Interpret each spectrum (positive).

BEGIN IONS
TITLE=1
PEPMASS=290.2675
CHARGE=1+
45.045 147
56.049 569 C3H6N+
57.070 215 C4H9+
58.066 279 C3H8N+
74.058 144
85.102 320 C6H13+
86.060 283 C4H8NO+
88.075 351 C4H10NO+
120.888 27
121.075 97
122.079 114
169.083 118
206.128 250
227.127 144
242.247 951 C15H32NO+
246.232 113
261.149 48
272.255 362
272.292 40
290.269 999 precursor
END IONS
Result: Best ion formula, uncertain: C16H36NO3+.

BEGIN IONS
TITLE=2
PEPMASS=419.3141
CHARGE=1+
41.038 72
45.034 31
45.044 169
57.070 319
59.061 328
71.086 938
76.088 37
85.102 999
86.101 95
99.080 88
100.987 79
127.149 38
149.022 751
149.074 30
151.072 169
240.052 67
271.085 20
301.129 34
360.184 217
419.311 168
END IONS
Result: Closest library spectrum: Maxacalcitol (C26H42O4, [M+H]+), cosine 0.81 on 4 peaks; too weak to name it. Low-mass fragments fit 85.102 C6H13+, 71.086 C5H11+, 59.061 C2H7N2+, 57.070 C4H9+, 41.038 C3H5+.

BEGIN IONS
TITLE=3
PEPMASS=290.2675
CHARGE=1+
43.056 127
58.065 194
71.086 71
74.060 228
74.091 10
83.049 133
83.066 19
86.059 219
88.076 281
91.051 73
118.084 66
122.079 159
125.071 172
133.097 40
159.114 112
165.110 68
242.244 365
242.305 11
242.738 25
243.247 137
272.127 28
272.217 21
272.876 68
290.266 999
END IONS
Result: Best ion formula, uncertain: C16H36NO3+. This scan alone may not settle the call.

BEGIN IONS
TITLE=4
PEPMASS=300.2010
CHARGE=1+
45.034 416 C2H5O+
68.049 72
71.048 96 C4H7O+
71.083 91
72.045 29
72.086 37
89.060 999 C4H9O2+
97.065 32
99.043 35
115.056 26
123.069 55
133.085 300 C6H13O3+
210.186 69
238.184 55
260.120 46
END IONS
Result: Likely Hexaethylene glycol, OCCOCCOCCOCCOCCOCCO (C12H26O7, [M+NH4]+).
Chance of each structure for C12H26O7 [M+NH4]+: Hexaethylene glycol, OCCOCCOCCOCCOCCOCCO, p=0.88; other, p=0.12

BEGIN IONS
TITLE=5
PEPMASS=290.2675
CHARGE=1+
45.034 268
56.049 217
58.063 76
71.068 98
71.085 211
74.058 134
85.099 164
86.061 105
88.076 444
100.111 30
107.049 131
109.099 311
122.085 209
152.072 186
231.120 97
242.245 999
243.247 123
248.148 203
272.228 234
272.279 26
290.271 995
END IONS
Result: Ion formula C16H36NO3+; adduct and structure open. This scan alone may not settle the call.

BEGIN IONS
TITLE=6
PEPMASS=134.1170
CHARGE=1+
44.050 120 C2H6N+
57.934 47
58.066 36
64.927 230
77.037 25
80.050 79
86.097 999 C5H12N+
90.090 49 C4H12NO+
101.043 122
107.061 22
END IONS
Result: C6H16NO2+; most likely C6H15NO2 as [M+H]+. No structure assigned.

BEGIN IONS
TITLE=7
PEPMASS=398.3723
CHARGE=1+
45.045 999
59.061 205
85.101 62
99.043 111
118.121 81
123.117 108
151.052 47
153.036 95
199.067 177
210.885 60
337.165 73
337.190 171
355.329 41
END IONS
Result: Tentative formulas, best first: C23H48N3O2+ 0.35. Low-mass fragments fit 123.117 C9H15+, 85.101 C6H13+, 59.061 C2H7N2+.

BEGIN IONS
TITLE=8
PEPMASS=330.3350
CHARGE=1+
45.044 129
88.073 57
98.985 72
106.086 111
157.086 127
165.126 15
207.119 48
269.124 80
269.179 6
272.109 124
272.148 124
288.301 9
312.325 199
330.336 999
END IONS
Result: Ion formula C20H44NO2+; adduct and structure open.

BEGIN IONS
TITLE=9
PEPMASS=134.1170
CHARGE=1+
45.035 126 C2H5O+
46.038 102
64.928 180
72.081 30
74.060 67 C3H8NO+
79.058 129
80.049 41
86.096 999 C5H12N+
107.054 94
134.115 63
END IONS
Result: C6H16NO2+; most likely C6H15NO2 as [M+H]+. No structure assigned.

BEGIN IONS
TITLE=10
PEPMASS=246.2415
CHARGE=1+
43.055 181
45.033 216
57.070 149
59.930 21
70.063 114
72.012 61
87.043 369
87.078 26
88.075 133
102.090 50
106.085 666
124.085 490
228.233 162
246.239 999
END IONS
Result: Losses from the precursor: H2O to 228.233. Low-mass fragments fit 106.085 C4H12NO2+, 88.075 C4H10NO+, 57.070 C4H9+, 45.033 C2H5O+, 43.055 C3H7+.

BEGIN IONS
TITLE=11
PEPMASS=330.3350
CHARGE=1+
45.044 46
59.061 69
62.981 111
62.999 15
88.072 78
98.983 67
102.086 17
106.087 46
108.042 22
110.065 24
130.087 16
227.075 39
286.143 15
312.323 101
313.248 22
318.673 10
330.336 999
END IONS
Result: Best ion formula, uncertain: C20H44NO2+.

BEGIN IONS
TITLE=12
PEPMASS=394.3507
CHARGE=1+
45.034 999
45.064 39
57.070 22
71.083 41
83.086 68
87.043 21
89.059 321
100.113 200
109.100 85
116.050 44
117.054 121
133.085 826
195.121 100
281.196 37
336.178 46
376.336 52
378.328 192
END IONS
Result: Low-mass fragments fit 117.054 C5H9O3+, 100.113 C6H14N+, 89.059 C4H9O2+, 83.086 C6H11+, 45.034 C2H5O+. Possible markers: 89.059 (polyethylene glycol unit).

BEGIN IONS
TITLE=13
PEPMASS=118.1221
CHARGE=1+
43.018 32
44.050 743 C2H6N+
45.034 258 C2H5O+
46.065 124 C2H8N+
58.065 534 C3H8N+
59.073 999
72.081 767 C4H10N+
74.097 148 C4H12N+
100.112 363 C6H14N+
116.055 22
118.122 360 precursor
END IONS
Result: Likely N,N-Diethylethanolamine, CCN(CC)CCO (C6H15NO, [M+H]+). Class: Organonitrogen compounds.
Chance of each structure for C6H15NO [M+H]+: N,N-Diethylethanolamine, CCN(CC)CCO, p=0.80; other, p=0.20

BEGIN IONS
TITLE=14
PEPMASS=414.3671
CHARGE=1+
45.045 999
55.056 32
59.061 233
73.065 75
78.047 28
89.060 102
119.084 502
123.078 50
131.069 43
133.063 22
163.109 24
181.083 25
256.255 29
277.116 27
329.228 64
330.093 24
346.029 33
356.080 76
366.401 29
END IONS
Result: Tentative formulas, best first: C23H48N3O3+ 0.31. Low-mass fragments fit 89.060 C4H9O2+, 59.061 C2H7N2+.

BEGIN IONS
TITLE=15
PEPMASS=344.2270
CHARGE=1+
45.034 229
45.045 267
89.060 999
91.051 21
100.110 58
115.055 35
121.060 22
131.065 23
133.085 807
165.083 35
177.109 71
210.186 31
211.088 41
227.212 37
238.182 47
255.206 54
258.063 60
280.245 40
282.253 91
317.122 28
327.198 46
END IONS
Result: Low-mass fragments fit 89.060 C4H9O2+, 45.034 C2H5O+. Possible markers: 89.060 (polyethylene glycol unit).

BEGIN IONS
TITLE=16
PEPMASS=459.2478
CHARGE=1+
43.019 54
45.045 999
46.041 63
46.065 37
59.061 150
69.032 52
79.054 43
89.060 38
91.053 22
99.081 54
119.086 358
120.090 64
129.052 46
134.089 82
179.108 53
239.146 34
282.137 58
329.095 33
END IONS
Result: Low-mass fragments fit 119.086 C9H11+, 59.061 C2H7N2+, 43.019 C2H3O+.

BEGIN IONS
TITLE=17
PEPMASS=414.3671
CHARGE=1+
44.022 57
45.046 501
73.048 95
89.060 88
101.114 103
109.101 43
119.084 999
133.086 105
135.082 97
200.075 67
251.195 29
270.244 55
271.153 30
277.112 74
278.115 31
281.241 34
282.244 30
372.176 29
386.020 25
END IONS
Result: Tentative formulas, best first: C23H48N3O3+ 0.48. Low-mass fragments fit 89.060 C4H9O2+.

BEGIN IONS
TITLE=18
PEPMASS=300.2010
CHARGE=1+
43.019 58 C2H3O+
45.034 384 C2H5O+
59.049 44 C3H7O+
73.040 141
89.022 29
89.060 999 C4H9O2+
89.096 21
91.074 106 C4H11O2+
95.086 210 C7H11+
115.057 26
133.085 318 C6H13O3+
134.087 150
175.147 150
227.208 44
231.098 78
238.172 124
283.174 52 C12H27O7+
END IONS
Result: Likely Hexaethylene glycol, OCCOCCOCCOCCOCCOCCO (C12H26O7, [M+NH4]+).
Chance of each structure for C12H26O7 [M+NH4]+: Hexaethylene glycol, OCCOCCOCCOCCOCCOCCO, p=0.85; other, p=0.15

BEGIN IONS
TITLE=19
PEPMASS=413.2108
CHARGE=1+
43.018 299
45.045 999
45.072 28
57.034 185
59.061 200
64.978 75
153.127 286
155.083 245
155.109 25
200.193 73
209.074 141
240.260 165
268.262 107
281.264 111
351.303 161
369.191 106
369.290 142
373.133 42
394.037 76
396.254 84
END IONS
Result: Low-mass fragments fit 59.061 C2H7N2+, 57.034 C3H5O+, 43.018 C2H3O+.

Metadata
Organism or sample type: Homo sapiens
MS platform: 6545 Q-TOF LC/MS
Data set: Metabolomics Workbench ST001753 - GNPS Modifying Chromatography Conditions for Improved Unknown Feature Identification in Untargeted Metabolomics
Tags: GNPS
